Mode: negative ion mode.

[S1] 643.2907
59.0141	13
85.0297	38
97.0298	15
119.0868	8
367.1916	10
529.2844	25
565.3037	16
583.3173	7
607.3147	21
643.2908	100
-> Mass differences fit HCl to 607.3147. Small ions: 119.0868 C9H11-, 97.0298 C5H5O2-, 85.0297 C4H5O2-, 59.0141 C2H3O2-. Formula: undetermined. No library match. Energy setting: 27.5.

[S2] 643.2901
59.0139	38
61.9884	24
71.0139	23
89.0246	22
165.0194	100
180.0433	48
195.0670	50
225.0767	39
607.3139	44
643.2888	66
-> Mass differences fit HCl to 607.3139. Small ions: 89.0246 C3H5O3-, 71.0139 C3H3O2-, 59.0139 C2H3O2-. Possible markers: 89.0246 (lactate). Candidate ion formulas, none certain: C30H47N2O11S- (score 0.19, explains 86%). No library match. Energy setting: 27.5.

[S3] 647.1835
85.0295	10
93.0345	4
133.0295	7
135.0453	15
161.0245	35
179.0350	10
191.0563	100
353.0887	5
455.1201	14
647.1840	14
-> C27H35O18-; most likely C27H36O18 as [M-H]-. No structure assigned. Energy setting: 27.5.
Assigned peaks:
  85.0295 C4H5O2-
  93.0345 C6H5O-
  133.0295 C8H5O2-
  135.0453 C8H7O2-
  161.0245 C9H5O3-
  179.0350 C9H7O4-
  191.0563 C7H11O6-
  353.0887 C16H17O9-
  455.1201 C20H23O12-
  647.1840 C27H35O18- precursor

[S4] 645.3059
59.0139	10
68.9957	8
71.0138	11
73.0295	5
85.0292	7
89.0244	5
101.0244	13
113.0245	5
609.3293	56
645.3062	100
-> Mass differences fit HCl to 609.3293. Small ions: 113.0245 C5H5O3-, 101.0244 C4H5O3-, 89.0244 C3H5O3-, 85.0292 C4H5O2-, 73.0295 C3H5O2-, 71.0138 C3H3O2-, 59.0139 C2H3O2-. Formula: undetermined. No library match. Energy setting: 27.5.

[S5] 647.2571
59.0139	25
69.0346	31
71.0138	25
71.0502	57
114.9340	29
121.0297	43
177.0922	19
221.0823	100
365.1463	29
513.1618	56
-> Small ions: 71.0502 C4H7O-, 71.0138 C3H3O2-, 69.0346 C4H5O-, 59.0139 C2H3O2-. Candidate ion formulas, none certain: C29H43O16- (score 0.33, explains 88%). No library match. Energy setting: 27.5.

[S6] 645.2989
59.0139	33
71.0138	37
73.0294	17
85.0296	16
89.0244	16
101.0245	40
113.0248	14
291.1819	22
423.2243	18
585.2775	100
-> Mass differences fit C2H4O2 to 585.2775. Candidate ion formulas, none certain: C28H45N4O13- (score 0.53, explains 98%); C27H49O17- (score 0.18, explains 96%). If right, neutral C28H46N4O13, [M-H]-. Under C28H45N4O13-: assigned ions: 585.2775 C26H41N4O11-, 113.0248 C5H5O3-, 101.0245 C4H5O3-, 89.0244 C3H5O3-, 85.0296 C4H5O2-, 73.0294 C3H5O2-, 71.0138 C3H3O2-, 59.0139 C2H3O2-. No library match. Energy setting: 27.5.

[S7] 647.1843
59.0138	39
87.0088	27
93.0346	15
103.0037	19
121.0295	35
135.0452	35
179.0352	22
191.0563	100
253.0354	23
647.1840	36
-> C27H35O18-; most likely C27H36O18 as [M-H]-. No structure assigned. Energy setting: 27.5.
Assigned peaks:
  59.0138 C2H3O2-
  87.0088 C3H3O3-
  93.0346 C6H5O-
  103.0037 C3H3O4-
  121.0295 C7H5O2-
  135.0452 C8H7O2-
  179.0352 C9H7O4-
  191.0563 C7H11O6-
  253.0354 C11H9O7-
  647.1840 C27H35O18- precursor

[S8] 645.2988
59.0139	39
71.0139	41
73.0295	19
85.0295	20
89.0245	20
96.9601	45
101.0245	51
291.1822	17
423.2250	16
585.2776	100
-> Mass differences fit C2H4O2 to 585.2776. Small ions: 101.0245 C4H5O3-, 89.0245 C3H5O3-, 85.0295 C4H5O2-, 73.0295 C3H5O2-, 71.0139 C3H3O2-, 59.0139 C2H3O2-. Possible markers: 89.0245 (lactate). Formula: undetermined. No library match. Energy setting: 27.5.

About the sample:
Source given for the study: Crataegus pinnatifida
Acquired on: Q Exactive
Project: Reference metabolome of Crataegus pinnatifida, several tissues, redundant spectra removed
